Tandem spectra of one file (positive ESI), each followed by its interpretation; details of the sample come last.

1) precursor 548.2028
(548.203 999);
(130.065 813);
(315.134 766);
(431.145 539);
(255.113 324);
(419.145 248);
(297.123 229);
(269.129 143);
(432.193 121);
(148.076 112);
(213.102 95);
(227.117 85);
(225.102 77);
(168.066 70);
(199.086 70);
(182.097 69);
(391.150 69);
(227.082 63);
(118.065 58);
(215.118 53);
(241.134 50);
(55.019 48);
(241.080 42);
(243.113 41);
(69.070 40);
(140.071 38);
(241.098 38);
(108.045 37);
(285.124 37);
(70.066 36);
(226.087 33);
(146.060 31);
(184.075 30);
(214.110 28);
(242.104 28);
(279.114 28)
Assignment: Fragments with one fitting formula: 168.066 C8H10NO3+, 148.076 C9H10NO+, 130.065 C9H8N+, 118.065 C8H8N+. Often a marker: 130.065 (indole methylene); isomers are possible. Energy setting: 27.5.

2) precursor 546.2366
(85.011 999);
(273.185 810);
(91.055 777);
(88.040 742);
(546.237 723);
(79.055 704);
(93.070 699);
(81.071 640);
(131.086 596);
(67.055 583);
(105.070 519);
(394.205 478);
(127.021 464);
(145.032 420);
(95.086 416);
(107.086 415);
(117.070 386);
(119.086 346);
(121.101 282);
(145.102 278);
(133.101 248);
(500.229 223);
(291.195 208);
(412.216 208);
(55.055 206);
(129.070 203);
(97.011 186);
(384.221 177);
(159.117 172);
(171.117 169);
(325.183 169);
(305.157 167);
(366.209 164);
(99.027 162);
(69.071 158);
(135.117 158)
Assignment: Formula candidates: C25H40NO10S+ (83% of fragment height). Under C25H40NO10S+: fragment formulas: 412.216 C21H34NO5S+, 394.205 C21H32NO4S+, 384.221 C20H34NO4S+, 325.183 C18H29O3S+, 305.157 C18H25O2S+, 273.185 C18H25O2+, 171.117 C13H15+, 159.117 C12H15+, 145.102 C11H13+, 145.032 C6H9O2S+, 135.117 C10H15+, 133.101 C10H13+, 131.086 C10H11+, 129.070 C10H9+, 127.021 C6H7OS+, 121.101 C9H13+, 119.086 C9H11+, 117.070 C9H9+, 107.086 C8H11+, 105.070 C8H9+, 99.027 C5H7S+, 97.011 C5H5S+, 95.086 C7H11+, 93.070 C7H9+, 91.055 C7H7+, 88.040 C3H6NO2+, 85.011 C4H5S+, 81.071 C6H9+, 79.055 C6H7+, 69.071 C5H9+, 67.055 C5H7+, 55.055 C4H7+. Energy setting: 27.5.

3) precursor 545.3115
(177.055 999) (C10H9O3+);
(145.029 474) (C9H5O2+);
(67.055 292) (C5H7+);
(81.071 273) (C6H9+);
(117.034 256) (C8H5O+);
(91.055 208) (C7H7+);
(93.070 205) (C7H9+);
(79.055 197) (C6H7+);
(95.086 176) (C7H11+);
(527.373 164);
(105.070 155) (C8H9+);
(55.055 142) (C4H7+);
(119.086 139) (C9H11+);
(107.086 118) (C8H11+);
(131.086 116) (C10H11+);
(486.267 107);
(109.102 98) (C8H13+);
(81.034 93) (C5H5O+);
(89.040 91) (C7H5+);
(145.101 90) (C11H13+);
(149.060 90) (C9H9O2+);
(133.101 88) (C10H13+);
(95.050 87) (C6H7O+);
(83.086 86) (C6H11+);
(69.071 83) (C5H9+);
(121.102 80) (C9H13+);
(146.982 74);
(97.102 73) (C7H13+);
(159.117 71) (C12H15+);
(135.117 67) (C10H15+);
(147.117 65) (C11H15+);
(267.159 62) (C15H23O4+);
(117.070 58) (C9H9+);
(125.097 58) (C8H13O+);
(453.337 51);
(471.347 51)
Assignment: Tentative composition C31H45O8+. Confidence 0.82. Energy setting: 27.5.

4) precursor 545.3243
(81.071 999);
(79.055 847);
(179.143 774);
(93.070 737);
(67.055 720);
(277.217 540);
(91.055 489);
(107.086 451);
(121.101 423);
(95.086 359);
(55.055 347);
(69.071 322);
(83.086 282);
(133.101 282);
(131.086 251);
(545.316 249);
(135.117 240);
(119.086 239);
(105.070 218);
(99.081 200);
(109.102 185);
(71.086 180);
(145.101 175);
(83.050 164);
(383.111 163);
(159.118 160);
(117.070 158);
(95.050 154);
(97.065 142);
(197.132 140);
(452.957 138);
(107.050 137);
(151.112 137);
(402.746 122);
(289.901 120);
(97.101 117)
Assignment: Fragments with one fitting formula: 159.118 C12H15+, 151.112 C10H15O+, 145.101 C11H13+, 133.101 C10H13+, 131.086 C10H11+, 121.101 C9H13+, 119.086 C9H11+, 117.070 C9H9+, 109.102 C8H13+, 107.086 C8H11+, 107.050 C7H7O+, 105.070 C8H9+, 97.101 C7H13+, 97.065 C6H9O+, 95.086 C7H11+, 93.070 C7H9+, 91.055 C7H7+, 79.055 C6H7+. Often a marker: 91.055 (benzyl or tropylium); isomers are possible. Energy setting: 27.5.

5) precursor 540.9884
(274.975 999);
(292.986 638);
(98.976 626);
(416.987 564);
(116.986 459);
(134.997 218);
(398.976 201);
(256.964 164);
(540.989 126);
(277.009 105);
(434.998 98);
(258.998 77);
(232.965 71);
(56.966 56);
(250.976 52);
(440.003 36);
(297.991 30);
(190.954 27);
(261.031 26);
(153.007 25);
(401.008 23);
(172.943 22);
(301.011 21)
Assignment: Likely inorganic or metal-containing ion. Confidence 0.80. Energy setting: 27.5.

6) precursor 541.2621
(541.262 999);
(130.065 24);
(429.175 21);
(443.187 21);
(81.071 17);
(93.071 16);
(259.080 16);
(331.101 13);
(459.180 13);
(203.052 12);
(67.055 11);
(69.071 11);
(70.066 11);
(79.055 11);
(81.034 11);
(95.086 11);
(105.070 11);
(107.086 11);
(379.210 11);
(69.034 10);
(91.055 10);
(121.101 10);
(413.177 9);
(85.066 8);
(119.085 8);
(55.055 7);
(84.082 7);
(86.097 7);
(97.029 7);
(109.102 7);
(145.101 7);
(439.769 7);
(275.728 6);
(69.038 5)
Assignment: Losses from the precursor: C6H10O5 to 379.210. Fragments with one fitting formula: 145.101 C11H13+, 130.065 C9H8N+, 121.101 C9H13+, 105.070 C8H9+, 97.029 C5H5O2+, 93.071 C7H9+, 91.055 C7H7+, 86.097 C5H12N+, 81.034 C5H5O+, 79.055 C6H7+. Often a marker: 130.065 (indole methylene), 91.055 (benzyl or tropylium), 86.097 (leucine or isoleucine immonium); isomers are possible. Energy setting: 27.5.

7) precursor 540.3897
(256.264 999) (C16H34NO+);
(311.294 904) (C20H39O2+);
(89.060 692);
(67.055 639) (C5H7+);
(81.071 556) (C6H9+);
(93.070 556) (C7H9+);
(79.055 512) (C6H7+);
(95.086 479) (C7H11+);
(133.086 465);
(57.071 432) (C4H9+);
(88.076 420);
(70.066 340);
(102.092 335);
(327.201 326);
(91.055 307) (C7H7+);
(107.086 290) (C8H11+);
(284.295 285) (C18H38NO+);
(283.263 279) (C18H35O2+);
(105.070 260) (C8H9+);
(121.101 244) (C9H13+);
(131.086 244) (C10H11+);
(119.086 235) (C9H11+);
(71.086 232) (C5H11+);
(109.102 216) (C8H13+);
(55.055 196) (C4H7+);
(369.243 194);
(69.071 188) (C5H9+);
(133.101 177) (C10H13+);
(145.101 174) (C11H13+);
(81.034 158) (C5H5O+);
(159.117 152) (C12H15+);
(261.222 152) (C18H29O+);
(405.264 152);
(117.070 149) (C9H9+);
(135.117 149) (C10H15+);
(177.113 147)
Assignment: Tentative composition C30H54NO7+. Confidence 0.63. Energy setting: 27.5.

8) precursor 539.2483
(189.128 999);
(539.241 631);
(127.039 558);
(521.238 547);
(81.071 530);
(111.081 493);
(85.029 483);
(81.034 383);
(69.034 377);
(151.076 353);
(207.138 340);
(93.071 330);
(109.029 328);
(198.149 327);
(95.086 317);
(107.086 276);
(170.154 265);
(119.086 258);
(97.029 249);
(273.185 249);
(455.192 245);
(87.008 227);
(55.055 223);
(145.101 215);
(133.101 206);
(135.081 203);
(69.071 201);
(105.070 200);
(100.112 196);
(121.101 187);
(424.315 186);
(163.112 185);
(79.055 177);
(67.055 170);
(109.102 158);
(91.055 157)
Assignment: Losses from the precursor: H2O to 521.238. Fragments with one fitting formula: 170.154 C10H20NO+, 163.112 C11H15O+, 151.076 C9H11O2+, 145.101 C11H13+, 135.081 C9H11O+, 133.101 C10H13+, 127.039 C6H7O3+, 121.101 C9H13+, 119.086 C9H11+, 111.081 C7H11O+, 109.102 C8H13+, 109.029 C6H5O2+, 107.086 C8H11+, 105.070 C8H9+, 100.112 C6H14N+, 97.029 C5H5O2+, 95.086 C7H11+, 91.055 C7H7+, 87.008 C3H3O3+, 85.029 C4H5O2+, 81.071 C6H9+, 81.034 C5H5O+, 79.055 C6H7+. Often a marker: 91.055 (benzyl or tropylium); isomers are possible. Energy setting: 27.5.

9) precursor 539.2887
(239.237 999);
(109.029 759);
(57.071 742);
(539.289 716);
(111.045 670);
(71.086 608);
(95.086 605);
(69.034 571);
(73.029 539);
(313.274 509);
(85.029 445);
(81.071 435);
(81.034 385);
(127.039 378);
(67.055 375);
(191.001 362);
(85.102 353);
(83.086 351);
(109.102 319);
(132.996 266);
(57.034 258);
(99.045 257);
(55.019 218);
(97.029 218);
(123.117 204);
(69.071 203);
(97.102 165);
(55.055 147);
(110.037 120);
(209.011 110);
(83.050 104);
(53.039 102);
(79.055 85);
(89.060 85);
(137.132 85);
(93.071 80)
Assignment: Fragments with one fitting formula: 127.039 C6H7O3+, 123.117 C9H15+, 111.045 C6H7O2+, 109.102 C8H13+, 109.029 C6H5O2+, 99.045 C5H7O2+, 97.102 C7H13+, 97.029 C5H5O2+, 95.086 C7H11+, 93.071 C7H9+, 89.060 C4H9O2+, 83.086 C6H11+, 83.050 C5H7O+, 79.055 C6H7+. Energy setting: 27.5.

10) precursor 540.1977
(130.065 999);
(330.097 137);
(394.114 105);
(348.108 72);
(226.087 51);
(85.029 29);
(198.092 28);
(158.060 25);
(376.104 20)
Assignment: Fragments with one fitting formula: 130.065 C9H8N+. Often a marker: 130.065 (indole methylene); isomers are possible. Formula candidates: C27H30N3O9+ (93% of fragment height). Energy setting: 27.5.

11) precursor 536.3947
(241.144 999) (C13H21O4+);
(93.070 943) (C7H9+);
(79.055 687) (C6H7+);
(121.101 663) (C9H13+);
(335.258 603);
(67.055 596) (C5H7+);
(299.061 548);
(57.034 541) (C3H5O+);
(95.086 507) (C7H11+);
(81.071 506) (C6H9+);
(107.086 307) (C8H11+);
(55.055 296) (C4H7+);
(167.056 253) (C5H11O6+);
(83.086 240) (C6H11+);
(501.359 210) (C31H49O5+ (H2O + NH3 lost));
(69.071 197) (C5H9+);
(91.054 184) (C7H7+);
(167.107 159) (C10H15O2+);
(97.102 149) (C7H13+);
(261.223 146) (C18H29O+);
(131.085 140) (C10H11+);
(133.101 140) (C10H13+);
(109.101 139) (C8H13+);
(139.112 136) (C9H15O+);
(87.930 111);
(137.094 92)
Assignment: Tentative composition C31H54NO6+. Confidence 0.83. Energy setting: 27.5.

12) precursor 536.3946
(501.357 999);
(67.055 909) (C5H7+);
(93.070 905) (C7H9+);
(307.227 905) (C19H31O3+);
(81.071 700) (C6H9+);
(79.055 648) (C6H7+);
(269.175 508) (C15H25O4+);
(121.101 426) (C9H13+);
(299.063 426);
(107.086 394) (C8H11+);
(95.086 296) (C7H11+);
(91.055 269) (C7H7+);
(55.055 238) (C4H7+);
(83.086 232) (C6H11+);
(149.133 226) (C11H17+);
(215.179 199) (C16H23+);
(69.071 182) (C5H9+);
(167.055 175) (C5H11O6+);
(131.085 174) (C10H11+);
(109.101 173) (C8H13+);
(57.034 170) (C3H5O+);
(105.070 156) (C8H9+);
(93.065 144);
(135.117 137) (C10H15+);
(159.116 102);
(195.138 102) (C12H19O2+);
(283.031 101);
(449.667 97);
(133.101 90) (C10H13+);
(116.872 85);
(233.189 85);
(95.050 82) (C6H7O+);
(228.228 77);
(77.040 67) (C6H5+)
Assignment: C31H54NO6+; most likely C31H50O6 as [M+NH4]+. No structure assigned. Confidence 0.92. Energy setting: 27.5.

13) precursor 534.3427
(79.055 999) (C6H7+);
(93.071 997) (C7H9+);
(81.071 918) (C6H9+);
(67.055 844) (C5H7+);
(91.055 777) (C7H7+);
(105.070 589) (C8H9+);
(95.086 569) (C7H11+);
(119.086 509) (C9H11+);
(81.034 478) (C5H5O+);
(133.101 386) (C10H13+);
(121.101 369) (C9H13+);
(107.086 354) (C8H11+);
(145.101 324) (C11H13+);
(69.034 314) (C4H5O+);
(131.086 298) (C10H11+);
(135.117 275) (C10H15+);
(109.102 262) (C8H13+);
(55.055 254) (C4H7+);
(159.117 251) (C12H15+);
(85.029 234) (C4H5O2+);
(69.071 233) (C5H9+);
(117.070 228) (C9H9+);
(71.050 223) (C4H7O+);
(215.179 215) (C16H23+);
(377.231 200);
(359.221 193);
(97.029 184) (C5H5O2+);
(147.117 176) (C11H15+);
(341.210 171);
(95.050 170) (C6H7O+);
(109.029 163) (C6H5O2+);
(53.039 154) (C4H5+);
(57.034 147) (C3H5O+);
(275.200 146);
(83.050 145) (C5H7O+);
(129.070 138) (C10H9+)
Assignment: Tentative composition C30H48NO7+. Confidence 0.74. Energy setting: 27.5.

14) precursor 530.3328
(67.055 999) (C5H7+);
(81.071 904) (C6H9+);
(269.175 486) (C15H25O4+);
(109.102 454) (C8H13+);
(79.055 439) (C6H7+);
(93.071 436) (C7H9+);
(229.144 388) (C12H21O4+);
(55.055 379) (C4H7+);
(107.086 326) (C8H11+);
(91.055 301) (C7H7+);
(95.086 276) (C7H11+);
(125.096 211) (C8H13O+);
(69.071 184) (C5H9+);
(173.117 167) (C9H17O3+);
(149.133 162) (C11H17+);
(57.034 157) (C3H5O+);
(83.086 157) (C6H11+);
(81.034 154) (C5H5O+);
(135.117 154) (C10H15+);
(133.101 151) (C10H13+);
(97.102 143) (C7H13+);
(195.138 138) (C12H19O2+);
(513.307 134) (C27H45O9+ (NH3 lost));
(105.070 133) (C8H9+);
(83.049 130) (C5H7O+);
(301.164 126);
(495.292 125);
(55.019 121) (C3H3O+);
(117.070 120) (C9H9+);
(423.271 117);
(85.029 114) (C4H5O2+);
(97.065 114) (C6H9O+);
(136.062 114);
(199.133 114) (C11H19O3+);
(121.101 104) (C9H13+);
(131.086 100) (C10H11+)
Assignment: C27H48NO9+; most likely C27H44O9 as [M+NH4]+. No structure assigned. Confidence 0.81. Energy setting: 27.5.

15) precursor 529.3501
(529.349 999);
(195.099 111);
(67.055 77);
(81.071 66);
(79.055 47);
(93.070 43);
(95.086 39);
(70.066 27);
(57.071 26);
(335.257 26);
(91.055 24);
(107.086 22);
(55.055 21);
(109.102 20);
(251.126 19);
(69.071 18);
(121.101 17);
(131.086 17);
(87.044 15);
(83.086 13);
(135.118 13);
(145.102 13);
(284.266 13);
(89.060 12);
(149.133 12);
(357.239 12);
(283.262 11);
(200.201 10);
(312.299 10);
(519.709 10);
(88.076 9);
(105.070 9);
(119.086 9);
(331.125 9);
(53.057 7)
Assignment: Fragments with one fitting formula: 149.133 C11H17+, 131.086 C10H11+, 119.086 C9H11+, 109.102 C8H13+, 107.086 C8H11+, 105.070 C8H9+, 95.086 C7H11+, 93.070 C7H9+, 91.055 C7H7+, 88.076 C4H10NO+, 87.044 C4H7O2+, 83.086 C6H11+. Often a marker: 91.055 (benzyl or tropylium); isomers are possible. Energy setting: 27.5.

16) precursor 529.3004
(81.071 999) (C6H9+);
(195.003 998);
(67.055 984) (C5H7+);
(95.086 777) (C7H11+);
(261.222 679) (C18H29O+);
(93.070 634) (C7H9+);
(353.269 621) (C21H37O4+ (C6H8O6 lost));
(79.055 556) (C6H7+);
(107.086 452) (C8H11+);
(91.055 430) (C7H7+);
(121.102 342) (C9H13+);
(109.102 331) (C8H13+);
(335.257 324);
(119.086 308) (C9H11+);
(131.086 298) (C10H11+);
(135.117 273) (C10H15+);
(55.055 272) (C4H7+);
(149.133 249) (C11H17+);
(159.117 246) (C12H15+);
(69.071 238) (C5H9+);
(105.070 235) (C8H9+);
(133.102 216) (C10H13+);
(173.133 208) (C13H17+);
(145.101 199) (C11H13+);
(511.350 195);
(123.117 185) (C9H15+);
(243.210 160) (C18H27+);
(117.070 145) (C9H9+);
(161.133 139) (C12H17+);
(147.117 138) (C11H15+);
(83.086 130) (C6H11+);
(57.034 126) (C3H5O+);
(95.050 105) (C6H7O+);
(171.117 101) (C13H15+);
(163.148 99) (C12H19+);
(141.018 98) (C6H5O4+)
Assignment: C27H45O10+; most likely C27H44O10 as [M+H]+. No structure assigned. Confidence 0.82. Energy setting: 27.5.
Candidates for C27H44O10 [M+H]+, with the chance of each: CCC=CCC=CCC=CCCCCCCCC(=O)OCC(O)COC1OC(C(=O)O)C(O)C(O)C1O (in silico), p=0.13; other, p=0.87

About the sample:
Study organism: Raphanus sativus
Acquired on: Q Exactive
Study: Reference metabolome of Raphanus sativus, several tissues, redundant spectra removed
